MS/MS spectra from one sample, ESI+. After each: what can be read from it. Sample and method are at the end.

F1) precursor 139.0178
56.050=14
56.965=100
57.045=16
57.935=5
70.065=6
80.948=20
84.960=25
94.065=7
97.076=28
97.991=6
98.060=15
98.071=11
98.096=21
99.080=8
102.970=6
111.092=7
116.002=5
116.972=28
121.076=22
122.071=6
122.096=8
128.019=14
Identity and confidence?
Likely inorganic or metal-containing ion. A better scan would help confirm this. Confidence 0.78. Observed at 490 s.

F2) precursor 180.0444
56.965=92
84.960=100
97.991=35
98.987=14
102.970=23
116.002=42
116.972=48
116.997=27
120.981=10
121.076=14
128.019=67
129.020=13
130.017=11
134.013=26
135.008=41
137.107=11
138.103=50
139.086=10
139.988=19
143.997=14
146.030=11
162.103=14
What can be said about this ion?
Unassigned. Observed at 491 s.

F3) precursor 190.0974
56.965=8
66.034=6 <C4H4N+>
73.029=5
80.948=18
84.045=12 <C4H6NO+>
84.960=19
97.991=5
102.970=5
107.060=28 <C6H7N2+ (C4H5NO lost)>
116.002=3
125.020=4
125.071=26 <C6H9N2O+ (C4H3N lost)>
143.030=3
148.087=14 <C8H10N3+ (C2H2O lost)>
149.070=4 <C8H9N2O+ (C2H3N lost)>
149.082=4
149.108=3
150.055=4
171.026=6
172.087=7 <C10H10N3+ (H2O lost)>
173.082=4
190.097=100 <C10H12N3O+ (precursor)>
Annotation?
Likely formula C10H11N3O ([M+H]+, ion C10H12N3O+). Confidence 0.82. Observed at 490 s.
Candidates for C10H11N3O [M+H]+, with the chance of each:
- Cc1cc(C)n2c(=O)cc(C)nc2n1 (in silico): 19%
- something else: 81%

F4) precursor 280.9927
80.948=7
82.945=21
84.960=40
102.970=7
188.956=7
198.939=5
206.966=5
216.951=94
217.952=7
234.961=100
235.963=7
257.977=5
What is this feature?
Likely inorganic or metal-containing ion. Confidence 0.80. Observed at 492 s.

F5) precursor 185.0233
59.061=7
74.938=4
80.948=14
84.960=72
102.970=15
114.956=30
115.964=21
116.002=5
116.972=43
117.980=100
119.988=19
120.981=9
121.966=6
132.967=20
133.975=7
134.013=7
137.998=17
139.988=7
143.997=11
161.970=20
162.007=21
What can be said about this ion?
Likely inorganic or metal-containing ion. Confidence 0.80. Observed at 491 s.

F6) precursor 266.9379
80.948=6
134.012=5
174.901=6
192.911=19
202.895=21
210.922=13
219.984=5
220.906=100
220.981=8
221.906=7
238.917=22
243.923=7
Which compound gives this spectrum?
Likely inorganic or metal-containing ion. Confidence 0.80. Observed at 490 s.

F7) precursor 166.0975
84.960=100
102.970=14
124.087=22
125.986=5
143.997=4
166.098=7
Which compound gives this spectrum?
Ion formula C8H12N3O+; adduct and structure open. A better scan would help confirm this. Some main peaks are unassigned, so the spectrum may be mixed. Observed at 491 s.

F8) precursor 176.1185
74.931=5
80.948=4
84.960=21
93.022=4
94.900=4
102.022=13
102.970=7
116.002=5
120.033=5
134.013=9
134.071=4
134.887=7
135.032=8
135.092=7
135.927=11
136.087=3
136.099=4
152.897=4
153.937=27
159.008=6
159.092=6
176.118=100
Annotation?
Ion formula probably C10H14N3+. Observed at 491 s.

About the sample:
Source given for the study: environmental samples
MS platform: Q Exactive
Preparation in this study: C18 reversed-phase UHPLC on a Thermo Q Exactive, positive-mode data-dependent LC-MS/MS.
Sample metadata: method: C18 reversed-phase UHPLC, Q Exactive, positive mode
Project: EMP 500 Metabolomics
